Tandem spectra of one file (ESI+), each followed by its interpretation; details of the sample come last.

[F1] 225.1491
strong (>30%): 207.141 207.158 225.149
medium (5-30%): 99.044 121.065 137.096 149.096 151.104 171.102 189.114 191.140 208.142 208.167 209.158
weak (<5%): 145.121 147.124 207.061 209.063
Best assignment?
Composition C13H21O3+; not identified further. This scan alone may not settle the call. Retention 188 s.

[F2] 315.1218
strong (>30%): 107.050 [C7H7O+] 149.060 [C9H9O2+]
medium (5-30%): 105.033 [C7H5O+] 150.061 187.114 [C13H15O+] 281.152
weak (<5%): 107.010 133.062 161.089 173.099 187.092 263.082 273.109 279.160 299.179
Which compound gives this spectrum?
C18H19O5+; most likely C18H18O5 as [M+H]+. No structure assigned. This scan alone may not settle the call. Retention 189 s.
Candidates for C18H18O5 [M+H]+, with the chance of each: 4'-Hydroxyenterolactone, O=C1OCC(Cc2ccc(O)c(O)c2)C1Cc1cccc(O)c1 (6%) | 2'-Hydroxyenterolactone, O=C1OCC(Cc2cccc(O)c2O)C1Cc1cccc(O)c1 (5%) | 6'-Hydroxyenterolactone, O=C1OCC(Cc2cc(O)ccc2O)C1Cc1cccc(O)c1 (4%) | other (85%)

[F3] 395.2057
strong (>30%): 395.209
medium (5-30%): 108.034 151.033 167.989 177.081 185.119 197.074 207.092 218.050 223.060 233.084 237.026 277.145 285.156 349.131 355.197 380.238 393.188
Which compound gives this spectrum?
Best ion formula, uncertain: C19H32NaO7+. Another ion of the same compound would help confirm this. Retention 189 s.

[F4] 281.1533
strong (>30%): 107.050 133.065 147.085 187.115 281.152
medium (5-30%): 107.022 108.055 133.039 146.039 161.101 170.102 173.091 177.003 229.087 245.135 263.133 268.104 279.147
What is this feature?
Best ion formula, uncertain: C19H21O2+. Retention 190 s.

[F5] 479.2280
strong (>30%): 107.048 [C7H7O+] 281.152 [C19H21O2+]
medium (5-30%): 147.074 171.080 [C12H11O+] 187.111 [C13H15O+] 188.117 233.069 267.161 [C15H23O4+] 282.149 291.116 299.127 [C18H19O4+] 299.156 300.178 317.177 [C19H25O4+] 323.155 365.181 [C16H29O9+] 367.144 385.162 [C22H25O6+ (loss of C3H10O3)]
What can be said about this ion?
Best ion formula, uncertain: C25H35O9+. Retention 190 s.
Candidates for C25H34O9 [M+H]+, with the chance of each: OCC1OC(OC(CCc2ccc(O)cc2)CC(O)CCc2ccc(O)cc2)C(O)C(O)C1O (38%) | OCC1OC(OC(CCc2ccc(O)cc2)C(O)CCCc2ccc(O)cc2)C(O)C(O)C1O (6%) | other (56%)

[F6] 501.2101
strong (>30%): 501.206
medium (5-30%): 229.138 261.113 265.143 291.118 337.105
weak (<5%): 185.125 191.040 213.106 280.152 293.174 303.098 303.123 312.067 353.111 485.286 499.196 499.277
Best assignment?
Best ion formula, uncertain: C25H34NaO9+. Another ion of the same compound would help confirm this. Retention 190 s.

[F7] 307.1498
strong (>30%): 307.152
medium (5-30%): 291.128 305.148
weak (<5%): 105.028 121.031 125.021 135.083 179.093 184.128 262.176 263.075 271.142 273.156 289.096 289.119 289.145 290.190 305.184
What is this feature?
Best ion formula, uncertain: C17H23O5+. This spectrum alone may not be enough to confirm it. Retention 190 s.

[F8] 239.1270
strong (>30%): 143.104 163.075 [C10H11O2+ (loss of C3H8O2)] 239.129 [C13H19O4+ (precursor)]
medium (5-30%): 97.100 [C7H13+] 105.002 105.022 105.035 [C7H5O+] 107.075 117.090 [C6H13O2+] 135.078 137.049 163.036 164.083 167.115 177.116 223.068 223.115 237.140
What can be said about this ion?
C13H19O4+; most likely C13H18O4 as [M+H]+. No structure assigned. Retention 193 s.
Candidates for C13H18O4 [M+H]+, with the chance of each: 1-(2-hydroxypropoxy)propan-2-yl benzoate, CC(O)COCC(C)OC(=O)c1ccccc1 (37%) | 1-(1-hydroxypropan-2-yloxy)propan-2-yl benzoate, CC(CO)OCC(C)OC(=O)c1ccccc1 (6%) | other (57%)

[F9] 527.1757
strong (>30%): 181.050 [C9H9O4+]
medium (5-30%): 182.052 185.080 [C9H13O4+] 199.062 [C9H11O5+] 325.090 [C15H17O8+] 343.101 [C15H19O9+]
weak (<5%): 186.085 344.108
Identity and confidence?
[M+H]+ of C24H30O13; a weak lead is COc1cc(C(=O)OCC2OC(Oc3cc(OC)c(OC)c(OC)c3)C(O)C(O)C2O)cc(OC)c1O or something close to it. Likely class: Tannins. Retention 197 s.
Candidates for C24H30O13 [M+H]+, with the chance of each: COc1cc(C(=O)OCC2OC(Oc3cc(OC)c(OC)c(OC)c3)C(O)C(O)C2O)cc(OC)c1O (12%) | COc1cc(OC)c(OC2OC(COC(=O)c3cc(OC)c(O)c(OC)c3)C(O)C(O)C2O)c(OC)c1 (in silico) (4%) | other (84%)

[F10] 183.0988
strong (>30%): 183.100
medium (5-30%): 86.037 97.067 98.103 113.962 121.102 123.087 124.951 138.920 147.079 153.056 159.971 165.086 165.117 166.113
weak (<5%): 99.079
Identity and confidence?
Mass differences fit 2 H2O to 147.079. Formula: undetermined. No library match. Retention 200 s.

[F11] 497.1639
strong (>30%): 151.039 [C8H7O3+] 185.080 [C9H13O4+] 289.146 [C17H21O4+] 313.096
medium (5-30%): 99.058 169.053 185.039 233.081 [C13H13O4+] 248.190 251.069 [C16H11O3+] 290.147 295.081 [C14H15O7+] 297.134 [C15H21O6+] 301.095 [C13H17O8+] 303.028 313.041 [C9H13O12+] 337.087 337.115 [C13H21O10+]
What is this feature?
C23H29O12+; most likely C23H28O12 as [M+H]+. No structure assigned. Retention 200 s.
Candidates for C23H28O12 [M+H]+, with the chance of each: COc1cc(C(=O)OCC2OC(Oc3cc(OC)c(OC)c(OC)c3)C(O)C(O)C2O)ccc1O (15%) | other (85%)

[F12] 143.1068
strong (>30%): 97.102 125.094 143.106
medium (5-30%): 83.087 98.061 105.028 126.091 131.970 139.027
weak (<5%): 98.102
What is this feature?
Composition C8H15O2+; not identified further. This scan alone may not settle the call. Retention 200 s.

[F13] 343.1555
strong (>30%): 163.074 [C10H11O2+]
medium (5-30%): 99.082 [C6H11O+] 105.033 [C7H5O+] 164.078 181.052 184.108 289.120 [C20H17O2+ (loss of 3 H2O)]
weak (<5%): 109.094 140.052 163.010 163.118 181.042 181.084 [C10H13O3+] 221.104 271.163 313.213 325.023 325.088
What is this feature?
Tentatively Di(propylene glycol) dibenzoate, CC(COCC(C)OC(=O)c1ccccc1)OC(=O)c1ccccc1 (C20H22O5, [M+H]+). Retention 202 s.
Candidates for C20H22O5 [M+H]+, with the chance of each: Di(propylene glycol) dibenzoate, CC(COCC(C)OC(=O)c1ccccc1)OC(=O)c1ccccc1 (60%) | 2-(2-benzoyloxypropoxy)propyl benzoate, CC(COC(=O)c1ccccc1)OCC(C)OC(=O)c1ccccc1 (8%) | other (32%)

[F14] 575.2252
strong (>30%): 365.136
medium (5-30%): 181.049 233.078 [C11H14NaO4+] 337.101 338.114 366.136
weak (<5%): 210.052 234.089 261.095 261.114 262.120 265.146 287.078 351.207 363.191 365.193 367.140 383.127
What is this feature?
C31H36NaO9+; most likely C31H36O9 as [M+Na]+. No structure assigned. This scan alone may not settle the call. Retention 204 s.

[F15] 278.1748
strong (>30%): 232.170 [C15H22NO+ (loss of CH2O2)] 278.173 [C16H24NO3+ (precursor)]
medium (5-30%): 101.998 105.033 [C7H5O+] 105.070 [C8H9+] 106.038 107.045 120.079 [C8H10N+] 131.046 159.101 [C8H15O3+] 163.077 171.106 171.121 181.127 221.115 225.168 233.156 [C15H21O2+ (loss of CH3NO)] 233.177
What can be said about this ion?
C16H24NO3+; most likely C16H23NO3 as [M+H]+. No structure assigned. Retention 204 s.

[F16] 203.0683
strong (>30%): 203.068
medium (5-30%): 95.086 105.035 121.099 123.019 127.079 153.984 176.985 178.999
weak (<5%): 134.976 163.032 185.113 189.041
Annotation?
Composition C10H12NaO3+; not identified further. Another ion of the same compound would help confirm this. Retention 205 s.

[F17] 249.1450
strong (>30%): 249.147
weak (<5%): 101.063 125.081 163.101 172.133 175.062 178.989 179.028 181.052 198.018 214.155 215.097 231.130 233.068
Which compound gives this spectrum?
Best ion formula, uncertain: C15H21O3+. This scan alone may not settle the call. Retention 209 s.

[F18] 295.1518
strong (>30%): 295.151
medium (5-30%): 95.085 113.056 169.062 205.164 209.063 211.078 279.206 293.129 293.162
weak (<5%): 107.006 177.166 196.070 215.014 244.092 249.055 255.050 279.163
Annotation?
Formula: undetermined. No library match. Retention 209 s.

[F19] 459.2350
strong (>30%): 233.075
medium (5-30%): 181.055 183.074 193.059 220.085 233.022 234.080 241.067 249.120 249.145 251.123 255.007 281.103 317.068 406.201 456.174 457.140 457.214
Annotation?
Best ion formula, uncertain: C26H35O7+. This scan alone may not settle the call. Much of the strong signal is not assigned to this ion. Retention 210 s.

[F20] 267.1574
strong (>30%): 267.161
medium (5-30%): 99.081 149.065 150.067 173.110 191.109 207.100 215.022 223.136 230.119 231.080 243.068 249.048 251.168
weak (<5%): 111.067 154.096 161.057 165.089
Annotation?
Best ion formula, uncertain: C15H23O4+. This scan alone may not settle the call. Retention 210 s.

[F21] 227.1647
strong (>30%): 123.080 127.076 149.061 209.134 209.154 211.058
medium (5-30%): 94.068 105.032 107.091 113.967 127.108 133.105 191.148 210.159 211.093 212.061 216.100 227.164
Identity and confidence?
Best ion formula, uncertain: C13H23O3+. This scan alone may not settle the call. Retention 210 s.

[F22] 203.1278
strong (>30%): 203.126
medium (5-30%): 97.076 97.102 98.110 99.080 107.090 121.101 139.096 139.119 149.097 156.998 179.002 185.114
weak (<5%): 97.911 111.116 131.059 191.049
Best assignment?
C10H19O4+; most likely C10H18O4 as [M+H]+. No structure assigned. Retention 210 s.

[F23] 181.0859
strong (>30%): 105.034 [C7H5O+ (loss of C3H8O2)] 123.025 123.044 [C7H7O2+ (loss of C3H6O)] 163.071
medium (5-30%): 105.010 124.053 126.056 153.062 159.965 163.131 164.053 165.126 174.995
weak (<5%): 106.036 109.100 122.099 124.010
Identity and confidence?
Tentatively 2-hydroxypropyl benzoate, CC(O)COC(=O)c1ccccc1 (C10H12O3, [M+H]+). This scan alone may not settle the call. Retention 210 s.
Candidates for C10H12O3 [M+H]+, with the chance of each: 2-hydroxypropyl benzoate, CC(O)COC(=O)c1ccccc1 (52%) | 1-hydroxypropan-2-yl benzoate, CC(CO)OC(=O)c1ccccc1 (3%) | other (45%)

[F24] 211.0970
strong (>30%): 149.061 [C9H9O2+ (loss of C2H6O2)]
medium (5-30%): 105.035 [C7H5O+ benzoyl] 106.036 149.029 150.050 150.068
weak (<5%): 99.034 109.043 109.064 120.089 123.034 147.093 167.142 174.130 177.127 193.104
What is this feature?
Likely 2-(2-Hydroxyethoxy)ethyl benzoate, O=C(OCCOCCO)c1ccccc1 (C11H14O4, [M+H]+). Likely class: Benzene and substituted derivatives. This scan alone may not settle the call. Retention 212 s.
Candidates for C11H14O4 [M+H]+, with the chance of each: 2-(2-Hydroxyethoxy)ethyl benzoate, O=C(OCCOCCO)c1ccccc1 (77%) | other (23%)

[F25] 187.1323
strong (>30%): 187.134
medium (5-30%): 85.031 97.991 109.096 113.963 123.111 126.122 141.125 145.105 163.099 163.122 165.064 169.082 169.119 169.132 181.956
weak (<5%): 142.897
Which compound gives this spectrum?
Best ion formula, uncertain: C10H19O3+. This scan alone may not settle the call. Retention 213 s.

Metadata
Organism or sample type: Homo sapiens
Mass spectrometer: maXis
Sample metadata: clinical group: deceased; material: skin swab; treatment: decomposition of donor body outdoors; method: reverse phase C18, positive ESI, maXis II; extract: 80% methanol
Project: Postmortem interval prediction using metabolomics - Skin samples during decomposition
